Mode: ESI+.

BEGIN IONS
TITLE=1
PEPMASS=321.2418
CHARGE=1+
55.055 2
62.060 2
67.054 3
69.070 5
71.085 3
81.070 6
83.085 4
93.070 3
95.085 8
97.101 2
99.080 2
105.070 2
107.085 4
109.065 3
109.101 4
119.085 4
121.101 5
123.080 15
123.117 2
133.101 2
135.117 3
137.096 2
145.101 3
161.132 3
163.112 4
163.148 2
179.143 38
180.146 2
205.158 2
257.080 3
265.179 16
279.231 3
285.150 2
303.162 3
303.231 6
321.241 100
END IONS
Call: Tentatively the lipid FA 20:4;O (C20H32O3, [M+H]+). Observed at 6.6 min.
Fragment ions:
321.241 precursor
303.231 C20H31O2+
279.231 C18H31O2+
265.179 C16H25O3+
205.158 C14H21O+
179.143 C12H19O+
163.148 C12H19+
163.112 C11H15O+
161.132 C12H17+
145.101 C11H13+
137.096 C9H13O+
135.117 C10H15+
133.101 C10H13+
123.117 C9H15+
123.080 C8H11O+
119.085 C9H11+
109.101 C8H13+
109.065 C7H9O+
107.085 C8H11+
105.070 C8H9+
99.080 C6H11O+
97.101 C7H13+
95.085 C7H11+
93.070 C7H9+
83.085 C6H11+
81.070 C6H9+
71.085 C5H11+
69.070 C5H9+
67.054 C5H7+
55.055 C4H7+

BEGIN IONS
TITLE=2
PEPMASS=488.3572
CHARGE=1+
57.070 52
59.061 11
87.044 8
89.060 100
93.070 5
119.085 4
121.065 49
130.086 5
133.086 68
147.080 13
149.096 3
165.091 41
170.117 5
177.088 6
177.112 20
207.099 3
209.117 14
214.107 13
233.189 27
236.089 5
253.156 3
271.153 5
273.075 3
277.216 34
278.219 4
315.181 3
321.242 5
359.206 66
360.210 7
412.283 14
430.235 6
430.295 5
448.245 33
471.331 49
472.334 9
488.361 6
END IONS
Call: [M+NH4]+ of C26H46O7, probably CC(C)(C)CC(C)(C)c1ccc(OCCOCCOCCOCCOCCOCCO)cc1. Likely class: Benzene and substituted derivatives. Observed at 6.7 min.
Candidates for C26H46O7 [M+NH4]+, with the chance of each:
0.77 CC(C)(C)CC(C)(C)c1ccc(OCCOCCOCCOCCOCCOCCO)cc1
0.23 other
Fragment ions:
488.361 precursor
471.331 C26H47O7+
359.206 C18H31O7+
271.153 C14H23O5+
233.189 C16H25O+
214.107 C10H16NO4+
209.117 C12H17O3+
170.117 C9H16NO2+
165.091 C10H13O2+
147.080 C10H11O+
121.065 C8H9O+
119.085 C9H11+
93.070 C7H9+
87.044 C4H7O2+
57.070 C4H9+

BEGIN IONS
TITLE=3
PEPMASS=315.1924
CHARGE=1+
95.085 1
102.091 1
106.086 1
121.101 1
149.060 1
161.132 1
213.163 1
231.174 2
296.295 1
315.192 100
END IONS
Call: Likely formula C18H28O3 ([M+Na]+, ion C18H28NaO3+). This scan alone may not settle the call. Observed at 6.6 min.
Fragment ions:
315.192 precursor
231.174 C16H23O+
213.163 C16H21+
161.132 C12H17+
149.060 C9H9O2+
95.085 C7H11+

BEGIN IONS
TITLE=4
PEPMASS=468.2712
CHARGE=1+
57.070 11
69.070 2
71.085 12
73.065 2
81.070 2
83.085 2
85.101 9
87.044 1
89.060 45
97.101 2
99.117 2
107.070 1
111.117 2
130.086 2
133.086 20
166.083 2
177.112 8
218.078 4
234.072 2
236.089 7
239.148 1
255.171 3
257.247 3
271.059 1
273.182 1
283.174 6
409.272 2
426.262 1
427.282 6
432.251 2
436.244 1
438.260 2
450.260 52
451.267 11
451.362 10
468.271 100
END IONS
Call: Likely formula C26H39NO5 ([M+Na]+, ion C26H39NNaO5+). This scan alone may not settle the call. Observed at 6.6 min.
Fragment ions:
468.271 precursor
450.260 C26H37NNaO4+
257.247 C16H33O2+
255.171 C16H24NaO+
236.089 C10H15NNaO4+
234.072 C10H13NNaO4+
218.078 C10H13NNaO3+
130.086 C6H12NO2+
85.101 C6H13+
73.065 C4H9O+
71.085 C5H11+
69.070 C5H9+
57.070 C4H9+

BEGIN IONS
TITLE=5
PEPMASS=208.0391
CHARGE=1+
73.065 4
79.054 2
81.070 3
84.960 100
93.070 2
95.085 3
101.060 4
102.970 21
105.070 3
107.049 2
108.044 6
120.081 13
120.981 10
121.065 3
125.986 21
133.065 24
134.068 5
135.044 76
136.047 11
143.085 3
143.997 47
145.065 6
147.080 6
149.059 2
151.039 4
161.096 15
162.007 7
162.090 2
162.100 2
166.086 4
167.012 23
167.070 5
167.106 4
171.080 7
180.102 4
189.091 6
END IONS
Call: Likely calcium adduct ion: CaC7H10N3O2+. This scan alone may not settle the call. Observed at 6.6 min.

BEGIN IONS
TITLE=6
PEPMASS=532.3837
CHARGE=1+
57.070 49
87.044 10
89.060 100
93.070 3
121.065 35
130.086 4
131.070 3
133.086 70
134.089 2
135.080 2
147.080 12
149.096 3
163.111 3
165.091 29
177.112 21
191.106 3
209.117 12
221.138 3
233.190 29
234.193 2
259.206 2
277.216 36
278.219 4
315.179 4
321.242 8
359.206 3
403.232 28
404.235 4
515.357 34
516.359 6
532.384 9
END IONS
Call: [M+NH4]+ of C28H50O8, probably CC(C)(C)CC(C)(C)c1ccc(OCCOCCOCCOCCOCCOCCOCCO)cc1. Likely class: Benzene and substituted derivatives. Observed at 6.7 min.
Candidates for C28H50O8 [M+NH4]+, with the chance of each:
0.76 CC(C)(C)CC(C)(C)c1ccc(OCCOCCOCCOCCOCCOCCOCCO)cc1
0.24 other
Fragment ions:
532.384 precursor
515.357 C28H51O8+
403.232 C20H35O8+
315.179 C16H27O6+
277.216 C18H29O2+
233.190 C16H25O+
209.117 C12H17O3+
165.091 C10H13O2+
147.080 C10H11O+
121.065 C8H9O+
87.044 C4H7O2+
57.070 C4H9+

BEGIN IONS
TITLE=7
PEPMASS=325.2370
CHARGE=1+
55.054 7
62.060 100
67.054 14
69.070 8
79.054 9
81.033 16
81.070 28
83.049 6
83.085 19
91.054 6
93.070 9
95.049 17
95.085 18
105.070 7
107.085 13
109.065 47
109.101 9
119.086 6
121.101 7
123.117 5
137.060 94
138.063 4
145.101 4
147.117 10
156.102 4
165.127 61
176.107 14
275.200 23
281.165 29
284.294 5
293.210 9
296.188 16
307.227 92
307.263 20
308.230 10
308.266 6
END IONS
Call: Likely formula C19H32O4 ([M+H]+, ion C19H33O4+). Observed at 6.6 min.
Fragment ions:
307.227 C19H31O3+
293.210 C18H29O3+
275.200 C18H27O2+
165.127 C11H17O+
147.117 C11H15+
145.101 C11H13+
137.060 C8H9O2+
123.117 C9H15+
119.086 C9H11+
109.101 C8H13+
109.065 C7H9O+
107.085 C8H11+
105.070 C8H9+
95.085 C7H11+
95.049 C6H7O+
93.070 C7H9+
91.054 C7H7+
83.085 C6H11+
83.049 C5H7O+
81.070 C6H9+
81.033 C5H5O+
79.054 C6H7+
69.070 C5H9+
67.054 C5H7+
55.054 C4H7+

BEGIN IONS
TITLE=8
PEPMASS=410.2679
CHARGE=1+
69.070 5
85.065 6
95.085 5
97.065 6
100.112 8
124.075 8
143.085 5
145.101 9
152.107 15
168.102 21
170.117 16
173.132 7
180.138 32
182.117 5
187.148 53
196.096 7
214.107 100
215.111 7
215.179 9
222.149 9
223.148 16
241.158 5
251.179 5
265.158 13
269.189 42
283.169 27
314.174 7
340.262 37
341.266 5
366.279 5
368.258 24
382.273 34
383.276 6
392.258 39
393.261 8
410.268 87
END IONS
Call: Losses from the precursor: H2O to 392.258, CO to 382.273, C2H2O to 368.258. Low-mass fragments fit 173.132 C13H17+, 170.117 C9H16NO2+, 152.107 C9H14NO+, 145.101 C11H13+, 143.085 C11H11+, 124.075 C7H10NO+, 100.112 C6H14N+, 97.065 C6H9O+, 85.065 C5H9O+, 69.070 C5H9+. Formula: undetermined. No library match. Observed at 6.7 min.

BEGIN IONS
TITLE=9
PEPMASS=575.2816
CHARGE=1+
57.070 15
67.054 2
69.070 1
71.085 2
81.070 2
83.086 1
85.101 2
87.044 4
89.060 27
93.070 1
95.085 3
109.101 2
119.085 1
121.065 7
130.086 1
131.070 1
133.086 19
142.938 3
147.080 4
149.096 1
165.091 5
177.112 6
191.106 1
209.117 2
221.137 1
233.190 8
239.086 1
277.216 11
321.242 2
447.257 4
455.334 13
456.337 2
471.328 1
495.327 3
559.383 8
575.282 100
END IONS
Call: Low-mass fragments fit 165.091 C10H13O2+, 133.086 C6H13O3+, 131.070 C6H11O3+, 121.065 C8H9O+, 109.101 C8H13+, 95.085 C7H11+, 89.060 C4H9O2+, 87.044 C4H7O2+, 85.101 C6H13+, 81.070 C6H9+, 71.085 C5H11+, 67.054 C5H7+, 57.070 C4H9+. Formula candidates: C29H44NaO10+, score 0.20; C26H48KO11+, score 0.11. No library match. Observed at 6.6 min.

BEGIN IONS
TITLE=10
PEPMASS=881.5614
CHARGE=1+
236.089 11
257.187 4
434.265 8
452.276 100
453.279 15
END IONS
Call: [2M+Na]+ of C26H39NO4; a weak lead is Antibiotic PF 1052, CCC(C)C1C(=O)C(=C(O)C2C3C(C)CC(C)CC3C=CC2C2(C)OC2C)C(=O)N1C or something close to it. Another ion of the same compound would help confirm this. Observed at 6.6 min.
Fragment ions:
452.276 C26H39NNaO4+
434.265 C26H37NNaO3+
257.187 C16H26NaO+
236.089 C10H15NNaO4+

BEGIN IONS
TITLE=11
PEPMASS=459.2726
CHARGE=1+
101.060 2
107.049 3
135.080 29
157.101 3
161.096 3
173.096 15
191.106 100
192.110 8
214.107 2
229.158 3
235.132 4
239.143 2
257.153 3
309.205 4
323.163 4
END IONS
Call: [M+H]+ of C27H38O6, probably CCCCOCCOCC(O)COc1ccc(C(C)(C)c2ccc(OCC3CO3)cc2)cc1. Likely class: Benzene and substituted derivatives. Observed at 6.7 min.
Candidates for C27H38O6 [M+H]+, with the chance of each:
0.70 CCCCOCCOCC(O)COc1ccc(C(C)(C)c2ccc(OCC3CO3)cc2)cc1
0.30 other
Fragment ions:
309.205 C18H29O4+
191.106 C12H15O2+
173.096 C12H13O+
135.080 C9H11O+

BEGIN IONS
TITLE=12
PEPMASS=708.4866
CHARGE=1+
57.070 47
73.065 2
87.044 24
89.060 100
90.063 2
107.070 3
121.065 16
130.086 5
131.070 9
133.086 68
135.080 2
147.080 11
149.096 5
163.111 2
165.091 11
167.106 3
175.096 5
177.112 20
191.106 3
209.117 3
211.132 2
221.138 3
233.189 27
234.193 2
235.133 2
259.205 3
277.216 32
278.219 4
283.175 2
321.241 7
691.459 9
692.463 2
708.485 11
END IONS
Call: [M+NH4]+ of C36H66O12, probably Octoxynol-11, CC(C)(C)CC(C)(C)c1ccc(OCCOCCOCCOCCOCCOCCOCCOCCOCCOCCOCCO)cc1. Likely class: Benzene and substituted derivatives. Observed at 6.6 min.
Candidates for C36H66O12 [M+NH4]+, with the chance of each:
0.75 Octoxynol-11, CC(C)(C)CC(C)(C)c1ccc(OCCOCCOCCOCCOCCOCCOCCOCCOCCOCCOCCO)cc1
0.03 CCCCCCCCc1ccc(OCCOCCOCCOCCOCCOCCOCCOCCOCCOCCOCCO)cc1
0.22 other
Fragment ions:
708.485 precursor
691.459 C36H67O12+
321.241 C20H33O3+
277.216 C18H29O2+
233.189 C16H25O+
177.112 C8H17O4+
175.096 C8H15O4+
165.091 C10H13O2+
149.096 C10H13O+
147.080 C10H11O+
133.086 C6H13O3+
131.070 C6H11O3+
121.065 C8H9O+
89.060 C4H9O2+
87.044 C4H7O2+
57.070 C4H9+

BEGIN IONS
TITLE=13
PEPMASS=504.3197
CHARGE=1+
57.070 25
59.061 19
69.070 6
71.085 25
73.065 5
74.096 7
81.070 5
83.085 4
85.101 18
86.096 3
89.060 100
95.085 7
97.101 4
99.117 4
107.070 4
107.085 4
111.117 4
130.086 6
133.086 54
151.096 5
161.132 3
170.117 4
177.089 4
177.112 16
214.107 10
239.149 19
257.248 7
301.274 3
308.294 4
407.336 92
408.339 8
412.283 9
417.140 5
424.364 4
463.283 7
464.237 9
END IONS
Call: [M+NH4]+ of C22H46O9S; probably C12-alkyl-5-ethoxy-sulfate, CCCCCCCCCCCCOCCOCCOCCOCCOCCOS(=O)(=O)O or a near isomer. Likely class: Organic sulfuric acids and derivatives. Observed at 6.6 min.
Candidates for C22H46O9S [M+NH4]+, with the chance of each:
0.71 C12-alkyl-5-ethoxy-sulfate, CCCCCCCCCCCCOCCOCCOCCOCCOCCOS(=O)(=O)O
0.29 other
Fragment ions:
407.336 C22H47O6+
257.248 C16H33O2+
239.149 C10H23O6+
214.107 C10H16NO4+
177.112 C8H17O4+
151.096 C6H15O4+
133.086 C6H13O3+
111.117 C8H15+
97.101 C7H13+
95.085 C7H11+
89.060 C4H9O2+
85.101 C6H13+
81.070 C6H9+
73.065 C4H9O+
71.085 C5H11+
69.070 C5H9+
57.070 C4H9+

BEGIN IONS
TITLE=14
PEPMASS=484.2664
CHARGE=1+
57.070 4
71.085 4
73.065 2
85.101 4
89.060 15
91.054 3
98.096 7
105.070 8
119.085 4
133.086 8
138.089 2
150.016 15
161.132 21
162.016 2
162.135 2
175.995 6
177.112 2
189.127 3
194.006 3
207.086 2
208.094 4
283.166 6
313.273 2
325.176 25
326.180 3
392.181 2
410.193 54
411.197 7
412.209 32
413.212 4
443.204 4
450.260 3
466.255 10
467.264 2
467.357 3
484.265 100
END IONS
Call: Losses from the precursor: H2O to 466.255. Formula candidates: C21H43NO9P+, score 0.80; C26H39NNaO6+, score 0.13. The first would be C21H42NO9P as [M+H]+. Assuming C21H43NO9P+: fragments: 466.255 C21H41NO8P+, 412.209 C17H35NO8P+, 410.193 C17H33NO8P+, 325.176 C14H30O6P+, 283.166 C12H28O5P+, 207.086 C8H15O6+, 194.006 CH9NO8P+, 189.127 C13H17O+, 177.112 C8H17O4+, 175.995 CH7NO7P+, 161.132 C12H17+, 133.086 C6H13O3+, 119.085 C9H11+, 105.070 C8H9+, 98.096 C6H12N+, 91.054 C7H7+, 89.060 C4H9O2+, 85.101 C6H13+, 73.065 C4H9O+, 71.085 C5H11+, 57.070 C4H9+. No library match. Observed at 6.6 min.

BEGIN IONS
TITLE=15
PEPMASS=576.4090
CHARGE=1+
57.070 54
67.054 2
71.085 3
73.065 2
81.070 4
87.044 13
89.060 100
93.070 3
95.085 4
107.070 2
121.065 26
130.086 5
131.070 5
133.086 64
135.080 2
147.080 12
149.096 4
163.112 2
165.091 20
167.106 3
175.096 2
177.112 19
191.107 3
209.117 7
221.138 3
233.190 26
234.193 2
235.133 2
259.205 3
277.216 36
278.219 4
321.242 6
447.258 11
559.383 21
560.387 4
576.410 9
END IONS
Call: Tentatively Anapoe-X-114, CC(C)(C)CC(C)(C)c1ccc(OCCOCCOCCOCCOCCOCCOCCOCCO)cc1 (C30H54O9, [M+NH4]+). Observed at 6.7 min.
Candidates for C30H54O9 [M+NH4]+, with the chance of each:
0.54 Anapoe-X-114, CC(C)(C)CC(C)(C)c1ccc(OCCOCCOCCOCCOCCOCCOCCOCCO)cc1
0.11 CCCCCCCCc1ccc(OCCOCCOCCOCCOCCOCCOCCOCCO)cc1
0.35 other
Fragment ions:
576.410 precursor
559.383 C30H55O9+
447.258 C22H39O9+
277.216 C18H29O2+
233.190 C16H25O+
209.117 C12H17O3+
177.112 C8H17O4+
165.091 C10H13O2+
147.080 C10H11O+
133.086 C6H13O3+
131.070 C6H11O3+
121.065 C8H9O+
89.060 C4H9O2+
87.044 C4H7O2+
57.070 C4H9+

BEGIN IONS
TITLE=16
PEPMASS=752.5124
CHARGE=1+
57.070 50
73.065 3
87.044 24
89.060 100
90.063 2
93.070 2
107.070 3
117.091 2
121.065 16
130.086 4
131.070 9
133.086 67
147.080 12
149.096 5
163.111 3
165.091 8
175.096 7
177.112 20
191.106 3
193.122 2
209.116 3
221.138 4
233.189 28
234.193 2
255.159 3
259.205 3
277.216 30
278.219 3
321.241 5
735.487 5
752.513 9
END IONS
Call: [M+NH4]+ of C38H70O13, probably CC(C)(C)CC(C)(C)c1ccc(OCCOCCOCCOCCOCCOCCOCCOCCOCCOCCOCCOCCO)cc1. Likely class: Benzene and substituted derivatives. Observed at 6.6 min.
Candidates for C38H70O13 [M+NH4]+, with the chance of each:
0.75 CC(C)(C)CC(C)(C)c1ccc(OCCOCCOCCOCCOCCOCCOCCOCCOCCOCCOCCOCCO)cc1
0.04 CCCCCCCCc1ccc(OCCOCCOCCOCCOCCOCCOCCOCCOCCOCCOCCOCCO)cc1
0.21 other
Fragment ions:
752.513 precursor
735.487 C38H71O13+
321.241 C20H33O3+
277.216 C18H29O2+
233.189 C16H25O+
221.138 C10H21O5+
177.112 C8H17O4+
175.096 C8H15O4+
165.091 C10H13O2+
149.096 C10H13O+
147.080 C10H11O+
133.086 C6H13O3+
131.070 C6H11O3+
121.065 C8H9O+
89.060 C4H9O2+
87.044 C4H7O2+
57.070 C4H9+

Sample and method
Species: Alternaria
Acquired on: Q Exactive
Sample: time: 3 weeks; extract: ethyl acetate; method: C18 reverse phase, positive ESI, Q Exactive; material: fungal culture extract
Dataset: Chemical and Genetic Fungal Diversity
